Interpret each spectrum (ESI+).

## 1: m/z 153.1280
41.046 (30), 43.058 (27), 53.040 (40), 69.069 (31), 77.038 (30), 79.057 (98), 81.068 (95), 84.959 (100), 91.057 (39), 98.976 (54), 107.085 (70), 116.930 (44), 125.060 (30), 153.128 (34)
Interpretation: Ion formula C10H17O+; adduct and structure open. Much of the strong signal is not assigned to this ion. tR 0.9 min.

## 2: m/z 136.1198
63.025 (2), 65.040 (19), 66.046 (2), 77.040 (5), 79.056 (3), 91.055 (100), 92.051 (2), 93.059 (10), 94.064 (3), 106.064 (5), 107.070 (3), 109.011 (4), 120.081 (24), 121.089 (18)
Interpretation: Not annotated. tR 2.2 min.

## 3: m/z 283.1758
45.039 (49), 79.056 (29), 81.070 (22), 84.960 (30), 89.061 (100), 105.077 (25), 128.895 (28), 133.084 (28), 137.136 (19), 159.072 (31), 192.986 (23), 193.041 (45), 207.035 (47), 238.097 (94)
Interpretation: Ion formula probably C12H27O7+. Another ion of the same compound would help confirm this. Much of the strong signal is not assigned to this ion. tR 2.3 min.

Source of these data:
Mass spectrometer: TripleTOF 5600
Run details: run type: pooled QC; method: positive mode, TripleTOF 5600
Dataset: Nitrogen deposition soil samples
Keywords: untargeted soil metabolomics
